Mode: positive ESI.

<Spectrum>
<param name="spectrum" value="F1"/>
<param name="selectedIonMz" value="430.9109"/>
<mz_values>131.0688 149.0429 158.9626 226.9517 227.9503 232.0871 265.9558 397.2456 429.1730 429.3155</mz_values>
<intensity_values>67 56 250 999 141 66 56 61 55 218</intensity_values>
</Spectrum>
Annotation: Likely inorganic or metal-containing ion. (p = 0.80). RT 704 s.

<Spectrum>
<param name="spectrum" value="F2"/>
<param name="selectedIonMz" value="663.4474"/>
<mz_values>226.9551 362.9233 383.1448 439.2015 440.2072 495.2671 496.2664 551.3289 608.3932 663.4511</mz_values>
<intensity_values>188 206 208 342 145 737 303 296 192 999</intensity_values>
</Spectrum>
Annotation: Best ion formula, uncertain: C42H64O4P+. RT 703 s.

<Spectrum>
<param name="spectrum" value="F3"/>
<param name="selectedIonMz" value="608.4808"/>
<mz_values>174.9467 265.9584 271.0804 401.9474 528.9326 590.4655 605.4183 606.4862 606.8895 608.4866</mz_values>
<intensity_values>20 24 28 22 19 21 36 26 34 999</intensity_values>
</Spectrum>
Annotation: Best ion formula, uncertain: C34H67NNaO6+. This ion alone may not settle the call. RT 612 s.

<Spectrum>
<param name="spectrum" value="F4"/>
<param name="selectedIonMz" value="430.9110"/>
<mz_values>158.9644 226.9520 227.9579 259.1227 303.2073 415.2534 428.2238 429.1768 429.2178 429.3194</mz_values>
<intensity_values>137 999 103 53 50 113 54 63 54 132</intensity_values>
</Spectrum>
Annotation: Likely inorganic or metal-containing ion. (p = 0.80). RT 736 s.

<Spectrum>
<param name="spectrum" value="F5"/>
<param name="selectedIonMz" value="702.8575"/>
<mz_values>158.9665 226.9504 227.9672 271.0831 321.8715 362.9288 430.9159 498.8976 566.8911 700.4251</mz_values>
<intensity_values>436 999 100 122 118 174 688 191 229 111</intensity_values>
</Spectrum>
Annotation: Probably not a sample metabolite as such: salt cluster ion, C10H6O16F6Na9+. A better scan would help confirm this. (p = 0.78). RT 645 s.

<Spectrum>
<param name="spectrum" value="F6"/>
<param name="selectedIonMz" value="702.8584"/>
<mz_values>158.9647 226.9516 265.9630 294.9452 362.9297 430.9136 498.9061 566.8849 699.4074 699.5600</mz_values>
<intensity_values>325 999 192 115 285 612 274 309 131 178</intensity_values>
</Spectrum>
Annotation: Probably not a sample metabolite as such: salt cluster ion, C10H6O16F6Na9+. A better scan would help confirm this. (p = 0.64). RT 720 s.

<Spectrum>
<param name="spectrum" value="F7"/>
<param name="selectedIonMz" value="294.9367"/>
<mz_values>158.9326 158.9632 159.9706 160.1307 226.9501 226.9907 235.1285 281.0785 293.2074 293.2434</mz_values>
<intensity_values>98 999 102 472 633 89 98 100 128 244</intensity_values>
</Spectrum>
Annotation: Likely inorganic or metal-containing ion. (p = 0.80). RT 748 s.

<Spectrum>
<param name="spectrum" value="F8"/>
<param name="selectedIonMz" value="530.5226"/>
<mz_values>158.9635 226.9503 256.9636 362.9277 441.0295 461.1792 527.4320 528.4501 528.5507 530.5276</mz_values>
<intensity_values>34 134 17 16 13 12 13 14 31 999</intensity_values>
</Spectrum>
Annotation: Best ion formula, uncertain: C34H69NNaO+. This ion alone may not settle the call. RT 727 s.

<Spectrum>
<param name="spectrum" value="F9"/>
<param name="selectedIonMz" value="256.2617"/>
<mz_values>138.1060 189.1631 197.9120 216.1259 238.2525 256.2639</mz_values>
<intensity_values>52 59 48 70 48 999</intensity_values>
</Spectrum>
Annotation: Best ion formula, uncertain: C16H34NO+. A better scan would help confirm this. RT 547 s.

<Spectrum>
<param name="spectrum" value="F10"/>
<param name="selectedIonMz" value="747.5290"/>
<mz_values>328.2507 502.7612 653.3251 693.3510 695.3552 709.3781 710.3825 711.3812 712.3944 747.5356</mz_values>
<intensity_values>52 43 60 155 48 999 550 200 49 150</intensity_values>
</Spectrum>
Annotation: Best ion formula, uncertain: C38H76NaO12+. This ion alone may not settle the call. Much of the strong signal is not assigned to this ion. RT 573 s.

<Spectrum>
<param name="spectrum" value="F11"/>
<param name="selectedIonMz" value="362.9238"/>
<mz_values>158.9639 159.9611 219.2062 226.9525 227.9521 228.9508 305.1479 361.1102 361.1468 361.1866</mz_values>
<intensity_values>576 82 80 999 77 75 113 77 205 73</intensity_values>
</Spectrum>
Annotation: Likely inorganic or metal-containing ion. (p = 0.80). RT 731 s.

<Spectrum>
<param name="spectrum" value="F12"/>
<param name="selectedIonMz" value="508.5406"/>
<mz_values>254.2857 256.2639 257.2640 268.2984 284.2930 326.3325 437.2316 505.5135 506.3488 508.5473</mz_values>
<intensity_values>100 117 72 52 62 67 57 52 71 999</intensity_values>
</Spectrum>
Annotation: Best ion formula, uncertain: C34H70NO+. A better scan would help confirm this. RT 714 s.

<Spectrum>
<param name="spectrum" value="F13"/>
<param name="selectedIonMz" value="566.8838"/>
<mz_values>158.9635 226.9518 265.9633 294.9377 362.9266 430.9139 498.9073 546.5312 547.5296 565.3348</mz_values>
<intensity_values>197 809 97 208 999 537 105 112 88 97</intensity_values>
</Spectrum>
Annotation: Likely inorganic or metal-containing ion. A better scan would help confirm this. (p = 0.54). RT 662 s.

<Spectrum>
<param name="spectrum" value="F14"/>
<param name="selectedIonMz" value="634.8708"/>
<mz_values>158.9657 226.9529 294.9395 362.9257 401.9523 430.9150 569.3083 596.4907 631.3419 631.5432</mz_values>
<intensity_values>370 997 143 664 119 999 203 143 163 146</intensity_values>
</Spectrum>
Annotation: Likely inorganic or metal-containing ion. A better scan would help confirm this. (p = 0.68). RT 735 s.

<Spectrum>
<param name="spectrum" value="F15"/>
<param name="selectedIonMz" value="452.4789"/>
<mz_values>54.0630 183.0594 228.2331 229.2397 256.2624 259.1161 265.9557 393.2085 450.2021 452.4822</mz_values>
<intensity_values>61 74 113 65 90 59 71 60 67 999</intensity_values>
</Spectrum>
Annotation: Best ion formula, uncertain: C30H62NO+. A better scan would help confirm this. RT 742 s.

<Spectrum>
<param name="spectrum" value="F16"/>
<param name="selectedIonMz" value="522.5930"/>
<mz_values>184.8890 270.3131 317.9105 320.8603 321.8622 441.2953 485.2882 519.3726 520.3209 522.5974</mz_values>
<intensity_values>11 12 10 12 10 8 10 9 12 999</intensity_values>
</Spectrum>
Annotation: Best ion formula, uncertain: C36H76N+. A better scan would help confirm this. RT 633 s.

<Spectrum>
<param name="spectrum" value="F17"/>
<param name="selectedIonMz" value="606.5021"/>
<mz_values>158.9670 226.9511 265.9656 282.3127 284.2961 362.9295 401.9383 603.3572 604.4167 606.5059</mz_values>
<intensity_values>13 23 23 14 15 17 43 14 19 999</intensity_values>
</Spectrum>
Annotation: Best ion formula, uncertain: C35H69NNaO5+. This ion alone may not settle the call. RT 681 s.

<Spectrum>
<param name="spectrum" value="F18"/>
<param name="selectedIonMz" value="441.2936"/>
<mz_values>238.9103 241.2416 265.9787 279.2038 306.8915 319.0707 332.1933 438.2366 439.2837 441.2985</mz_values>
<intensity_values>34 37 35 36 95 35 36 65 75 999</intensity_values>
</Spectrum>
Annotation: Best ion formula, uncertain: C26H42NaO4+. A better scan would help confirm this. RT 627 s.

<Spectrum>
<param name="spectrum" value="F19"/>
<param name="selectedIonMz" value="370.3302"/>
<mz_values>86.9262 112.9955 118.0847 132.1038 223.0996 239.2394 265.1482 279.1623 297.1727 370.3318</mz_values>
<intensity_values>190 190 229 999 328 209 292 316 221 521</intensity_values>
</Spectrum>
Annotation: Best ion formula, uncertain: C22H44NO3+. A better scan would help confirm this. Much of the strong signal is not assigned to this ion. RT 516 s.

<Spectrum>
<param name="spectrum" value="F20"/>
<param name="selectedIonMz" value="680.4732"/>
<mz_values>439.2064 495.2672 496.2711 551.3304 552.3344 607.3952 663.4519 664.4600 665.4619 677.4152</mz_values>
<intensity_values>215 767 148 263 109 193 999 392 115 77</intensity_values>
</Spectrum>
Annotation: [M+NH4]+ of C42H63O4P, probably Tris(2,4-di-tert-butylphenyl)phosphate, CC(C)(C)c1ccc(OP(=O)(Oc2ccc(C(C)(C)C)cc2C(C)(C)C)Oc2ccc(C(C)(C)C)cc2C(C)(C)C)c(C(C)(C)C)c1. (p = 0.80). RT 707 s.
Structure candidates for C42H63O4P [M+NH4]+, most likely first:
  0.80 Tris(2,4-di-tert-butylphenyl)phosphate, CC(C)(C)c1ccc(OP(=O)(Oc2ccc(C(C)(C)C)cc2C(C)(C)C)Oc2ccc(C(C)(C)C)cc2C(C)(C)C)c(C(C)(C)C)c1
  0.20 other
Annotated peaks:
  663.4519 = C42H64O4P+
  607.3952 = C38H56O4P+
  551.3304 = C34H48O4P+
  495.2672 = C30H40O4P+
  439.2064 = C26H32O4P+

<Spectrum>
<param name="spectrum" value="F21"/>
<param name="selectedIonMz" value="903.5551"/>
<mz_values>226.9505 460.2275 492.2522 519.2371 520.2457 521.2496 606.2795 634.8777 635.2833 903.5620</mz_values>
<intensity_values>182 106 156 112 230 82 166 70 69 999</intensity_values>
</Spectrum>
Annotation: Likely formula C55H74N4O7 ([M+H]+, ion C55H75N4O7+). (p = 0.77). RT 693 s.
Annotated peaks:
  903.5620 = precursor
  635.2833 = C37H39N4O6+
  606.2795 = C38H40NO6+

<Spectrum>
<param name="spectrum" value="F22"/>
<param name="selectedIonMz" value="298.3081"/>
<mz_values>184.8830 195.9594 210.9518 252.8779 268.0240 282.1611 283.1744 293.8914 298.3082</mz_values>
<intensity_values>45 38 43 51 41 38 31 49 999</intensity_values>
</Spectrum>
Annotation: Best ion formula, uncertain: C19H40NO+. A better scan would help confirm this. RT 589 s.

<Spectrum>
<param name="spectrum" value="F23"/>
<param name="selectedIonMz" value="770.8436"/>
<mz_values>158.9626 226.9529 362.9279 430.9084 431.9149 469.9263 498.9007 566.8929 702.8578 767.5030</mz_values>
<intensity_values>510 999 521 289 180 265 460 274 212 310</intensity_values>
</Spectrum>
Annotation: Probably not a sample metabolite as such: salt cluster ion, C11H7O18F6Na10+. A better scan would help confirm this. (p = 0.76). RT 639 s.

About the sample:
Organism or sample type: Cyanobacteria
Instrument: maXis
Preparation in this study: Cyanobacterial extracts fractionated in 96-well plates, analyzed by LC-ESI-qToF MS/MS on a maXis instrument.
This injection: method: LC-ESI-qToF MS/MS, maXis
Title: Cyanobacteria
